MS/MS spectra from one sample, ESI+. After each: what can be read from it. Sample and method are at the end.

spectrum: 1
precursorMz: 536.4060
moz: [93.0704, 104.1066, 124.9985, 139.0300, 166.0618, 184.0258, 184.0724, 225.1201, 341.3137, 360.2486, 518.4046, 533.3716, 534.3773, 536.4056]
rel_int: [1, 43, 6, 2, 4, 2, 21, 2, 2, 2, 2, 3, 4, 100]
ion: [null, "C5H14NO+", null, null, "C5H13NO3P+", null, "C5H15NO4P+", null, null, null, null, null, null, "C28H59NO6P+ (precursor)"]
ID: Tentatively the lipid LPC O-20:1 (C28H58NO6P, [M+H]+). It comes off at 530 s.

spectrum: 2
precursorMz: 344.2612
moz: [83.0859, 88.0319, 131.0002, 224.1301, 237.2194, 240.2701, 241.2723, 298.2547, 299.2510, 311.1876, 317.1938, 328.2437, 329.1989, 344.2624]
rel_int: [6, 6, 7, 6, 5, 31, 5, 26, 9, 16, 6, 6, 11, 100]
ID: Tentative composition C19H38NO2S+. This scan alone may not settle the call. It comes off at 530 s.

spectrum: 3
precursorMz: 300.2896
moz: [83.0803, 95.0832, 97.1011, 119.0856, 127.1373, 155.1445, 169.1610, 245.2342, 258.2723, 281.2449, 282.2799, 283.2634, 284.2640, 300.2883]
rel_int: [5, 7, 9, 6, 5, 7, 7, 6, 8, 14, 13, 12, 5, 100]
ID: Composition C18H38NO2+; not identified further. It comes off at 531 s.

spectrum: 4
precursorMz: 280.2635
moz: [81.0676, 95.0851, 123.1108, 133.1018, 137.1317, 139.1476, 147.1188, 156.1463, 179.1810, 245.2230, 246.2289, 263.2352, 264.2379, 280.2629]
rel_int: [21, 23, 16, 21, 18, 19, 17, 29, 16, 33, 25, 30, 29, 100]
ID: Tentative composition C18H34NO+. It comes off at 533 s.

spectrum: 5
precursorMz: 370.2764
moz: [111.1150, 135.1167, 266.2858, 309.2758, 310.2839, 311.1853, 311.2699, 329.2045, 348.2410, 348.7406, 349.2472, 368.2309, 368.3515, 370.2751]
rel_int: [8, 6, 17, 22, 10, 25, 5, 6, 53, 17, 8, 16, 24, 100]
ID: Low-mass fragments fit 135.1167 C10H15+. It comes off at 533 s.

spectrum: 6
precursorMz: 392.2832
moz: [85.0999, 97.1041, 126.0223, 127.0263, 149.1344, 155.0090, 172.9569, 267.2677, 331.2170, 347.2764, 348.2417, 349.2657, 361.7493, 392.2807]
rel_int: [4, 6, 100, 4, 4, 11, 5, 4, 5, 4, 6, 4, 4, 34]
ion: [null, null, "C2H8NO3S+", null, null, null, null, null, null, null, null, null, null, "C20H42NO4S+ (precursor)"]
ID: [M+H]+ of C20H41NO4S; a weak lead is Tau-C18:0, CCCCCCCCCCCCCCCCCC(=O)NCCS(=O)(=O)O or something close to it. Likely class: Fatty Acyls. It comes off at 535 s.
Possible structures for C20H41NO4S [M+H]+ (probability): Tau-C18:0, CCCCCCCCCCCCCCCCCC(=O)NCCS(=O)(=O)O (60%); other (40%)

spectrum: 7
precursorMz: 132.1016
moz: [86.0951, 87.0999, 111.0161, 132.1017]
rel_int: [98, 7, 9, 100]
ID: Composition C6H14NO2+; not identified further. It comes off at 536 s.

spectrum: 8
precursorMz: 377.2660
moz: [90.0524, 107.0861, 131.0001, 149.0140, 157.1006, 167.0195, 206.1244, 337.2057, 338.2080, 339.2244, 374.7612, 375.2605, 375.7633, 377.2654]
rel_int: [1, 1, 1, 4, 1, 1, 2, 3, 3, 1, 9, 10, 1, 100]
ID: Tentative composition C21H38NaO4+. This scan alone may not settle the call. It comes off at 539 s.

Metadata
Sample origin: Mus musculus
MS platform: maXis
Material: feces
Antibiotics: none
Time: 11 months
Method: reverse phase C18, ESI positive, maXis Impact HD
Extract: ethanol-water (9:1)
Treatment: high-fat diet
Health: HCC
Strain: C57Bl/6
Project: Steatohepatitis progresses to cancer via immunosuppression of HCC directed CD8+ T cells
